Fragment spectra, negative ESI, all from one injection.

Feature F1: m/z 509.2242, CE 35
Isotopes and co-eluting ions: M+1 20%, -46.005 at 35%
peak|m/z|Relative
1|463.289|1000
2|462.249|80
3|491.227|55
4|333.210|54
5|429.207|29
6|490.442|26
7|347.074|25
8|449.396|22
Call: Best ion formula, uncertain: C22H37O13-. Another ion of the same compound would help confirm this. Much of the strong signal is not assigned to this ion. RT 40.2 min.

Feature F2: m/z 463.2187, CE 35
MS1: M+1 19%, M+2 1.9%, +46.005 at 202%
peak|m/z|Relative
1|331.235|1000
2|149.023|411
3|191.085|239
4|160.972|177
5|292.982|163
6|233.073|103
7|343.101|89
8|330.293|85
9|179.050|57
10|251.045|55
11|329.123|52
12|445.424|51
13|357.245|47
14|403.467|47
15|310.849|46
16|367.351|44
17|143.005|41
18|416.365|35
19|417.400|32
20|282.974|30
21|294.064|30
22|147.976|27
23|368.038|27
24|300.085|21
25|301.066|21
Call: Best ion formula, uncertain: C21H35O11-. A better scan would help confirm this. Much of the strong signal is not assigned to this ion. RT 40.7 min.

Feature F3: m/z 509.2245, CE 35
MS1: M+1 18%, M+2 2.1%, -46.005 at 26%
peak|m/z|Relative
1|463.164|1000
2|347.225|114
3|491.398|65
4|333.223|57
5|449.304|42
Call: Best ion formula, uncertain: C22H37O13-. A better scan would help confirm this. Much of the strong signal is not assigned to this ion. RT 40.5 min.

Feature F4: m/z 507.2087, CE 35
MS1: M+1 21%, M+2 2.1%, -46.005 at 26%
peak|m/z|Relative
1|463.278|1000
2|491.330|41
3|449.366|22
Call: Best ion formula, uncertain: C22H35O13-. Another ion of the same compound would help confirm this. Much of the strong signal is not assigned to this ion. RT 40.1 min.

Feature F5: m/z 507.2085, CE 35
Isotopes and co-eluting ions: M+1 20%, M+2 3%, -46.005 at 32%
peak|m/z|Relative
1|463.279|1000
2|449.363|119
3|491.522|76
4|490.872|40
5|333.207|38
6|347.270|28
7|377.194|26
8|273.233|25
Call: Best ion formula, uncertain: C22H35O13-. Another ion of the same compound would help confirm this. Much of the strong signal is not assigned to this ion. RT 41.0 min.

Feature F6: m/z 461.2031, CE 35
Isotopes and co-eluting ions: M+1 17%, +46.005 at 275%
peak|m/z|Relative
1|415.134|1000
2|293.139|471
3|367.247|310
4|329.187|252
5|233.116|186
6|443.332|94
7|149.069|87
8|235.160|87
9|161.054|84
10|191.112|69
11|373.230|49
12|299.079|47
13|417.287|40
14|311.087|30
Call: Best ion formula, uncertain: C21H33O11-. A better scan would help confirm this. Much of the strong signal is not assigned to this ion. RT 41.3 min.

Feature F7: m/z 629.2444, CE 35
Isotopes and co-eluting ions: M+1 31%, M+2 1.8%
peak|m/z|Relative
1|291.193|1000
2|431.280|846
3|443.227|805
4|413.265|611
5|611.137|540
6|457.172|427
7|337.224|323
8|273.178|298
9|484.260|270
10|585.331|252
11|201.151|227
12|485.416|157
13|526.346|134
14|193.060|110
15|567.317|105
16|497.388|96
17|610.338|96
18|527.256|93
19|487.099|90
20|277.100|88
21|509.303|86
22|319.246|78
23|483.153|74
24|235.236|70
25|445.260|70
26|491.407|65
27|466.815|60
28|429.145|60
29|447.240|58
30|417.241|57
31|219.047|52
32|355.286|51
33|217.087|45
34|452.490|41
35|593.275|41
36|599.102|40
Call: Best ion formula, uncertain: C29H41O15-. A better scan would help confirm this. Much of the strong signal is not assigned to this ion. RT 41.1 min.

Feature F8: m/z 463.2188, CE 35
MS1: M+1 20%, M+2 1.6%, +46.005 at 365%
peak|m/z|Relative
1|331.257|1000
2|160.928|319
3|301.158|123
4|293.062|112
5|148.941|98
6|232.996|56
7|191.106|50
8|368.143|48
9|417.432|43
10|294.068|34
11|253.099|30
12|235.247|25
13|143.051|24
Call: Best ion formula, uncertain: C21H35O11-. A better scan would help confirm this. Much of the strong signal is not assigned to this ion. RT 41.2 min.

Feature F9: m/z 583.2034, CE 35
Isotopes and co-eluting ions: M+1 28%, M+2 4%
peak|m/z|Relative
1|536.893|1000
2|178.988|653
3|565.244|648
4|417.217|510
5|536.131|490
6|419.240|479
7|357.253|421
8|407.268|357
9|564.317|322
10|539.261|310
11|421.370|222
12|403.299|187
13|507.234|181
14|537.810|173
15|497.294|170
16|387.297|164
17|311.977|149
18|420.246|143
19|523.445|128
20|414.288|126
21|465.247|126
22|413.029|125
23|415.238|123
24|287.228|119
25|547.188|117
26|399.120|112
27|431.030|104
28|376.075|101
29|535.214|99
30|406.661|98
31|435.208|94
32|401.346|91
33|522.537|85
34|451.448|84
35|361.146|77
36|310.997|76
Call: Best ion formula, uncertain: C27H35O14-. A better scan would help confirm this. Much of the strong signal is not assigned to this ion. RT 40.5 min.

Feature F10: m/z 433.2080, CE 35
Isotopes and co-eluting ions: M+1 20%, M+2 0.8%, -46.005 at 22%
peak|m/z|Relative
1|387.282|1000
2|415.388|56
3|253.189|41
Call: Ion formula C20H33O10-; adduct and structure open. A better scan would help confirm this. Much of the strong signal is not assigned to this ion. RT 40.8 min.

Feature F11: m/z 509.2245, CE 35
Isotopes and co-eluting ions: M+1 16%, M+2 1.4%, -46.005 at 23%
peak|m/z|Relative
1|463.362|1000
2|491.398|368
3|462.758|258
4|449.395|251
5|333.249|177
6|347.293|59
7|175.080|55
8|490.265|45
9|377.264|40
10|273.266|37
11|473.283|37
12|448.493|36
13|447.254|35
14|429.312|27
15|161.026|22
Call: Best ion formula, uncertain: C22H37O13-. A better scan would help confirm this. Much of the strong signal is not assigned to this ion. RT 41.0 min.

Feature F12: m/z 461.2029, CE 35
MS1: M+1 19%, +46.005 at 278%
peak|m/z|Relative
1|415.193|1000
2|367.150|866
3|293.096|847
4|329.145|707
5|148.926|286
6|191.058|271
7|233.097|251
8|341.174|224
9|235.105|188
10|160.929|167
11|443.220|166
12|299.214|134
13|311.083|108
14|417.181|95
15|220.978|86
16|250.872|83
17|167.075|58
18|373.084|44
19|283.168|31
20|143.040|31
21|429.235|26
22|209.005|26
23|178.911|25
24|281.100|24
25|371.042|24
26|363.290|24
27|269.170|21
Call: Candidate ion formulas, none certain: C23H30FN4O3S- 0.21. RT 40.6 min.

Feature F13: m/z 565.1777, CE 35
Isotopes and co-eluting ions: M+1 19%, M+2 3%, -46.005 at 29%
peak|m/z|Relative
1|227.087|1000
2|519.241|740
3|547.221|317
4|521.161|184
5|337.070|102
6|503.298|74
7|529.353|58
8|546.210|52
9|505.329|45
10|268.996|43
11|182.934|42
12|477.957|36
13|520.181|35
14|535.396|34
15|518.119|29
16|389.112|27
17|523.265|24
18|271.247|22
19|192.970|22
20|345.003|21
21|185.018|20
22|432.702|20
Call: Best ion formula, uncertain: C23H33O16-. Much of the strong signal is not assigned to this ion. RT 40.7 min.

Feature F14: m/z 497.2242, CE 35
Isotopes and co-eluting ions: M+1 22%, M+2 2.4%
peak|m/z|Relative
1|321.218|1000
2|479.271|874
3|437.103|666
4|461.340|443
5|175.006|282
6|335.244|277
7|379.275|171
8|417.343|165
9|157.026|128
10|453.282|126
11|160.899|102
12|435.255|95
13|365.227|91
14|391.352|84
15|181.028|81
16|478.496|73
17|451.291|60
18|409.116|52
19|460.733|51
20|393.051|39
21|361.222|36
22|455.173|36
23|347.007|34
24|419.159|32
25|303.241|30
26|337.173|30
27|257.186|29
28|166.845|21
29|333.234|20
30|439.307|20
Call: Best ion formula, uncertain: C21H37O13-. A better scan would help confirm this. Much of the strong signal is not assigned to this ion. RT 40.5 min.

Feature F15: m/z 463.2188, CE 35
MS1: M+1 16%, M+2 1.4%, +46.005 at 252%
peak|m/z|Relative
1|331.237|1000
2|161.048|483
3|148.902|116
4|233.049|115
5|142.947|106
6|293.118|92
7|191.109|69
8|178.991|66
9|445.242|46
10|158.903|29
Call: Best ion formula, uncertain: C21H35O11-. A better scan would help confirm this. Much of the strong signal is not assigned to this ion. RT 40.2 min.

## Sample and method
Listed for the study as a whole: Petroselinum crispum, blank sample
Instrument: LTQ-FT (Thermo Fisher Scientific)
This injection: cultivar: Paramount; treatment: greenhouse grown, 15N labeled; tissue: shoot
Project: LC-MS analysis of parsley
Accession: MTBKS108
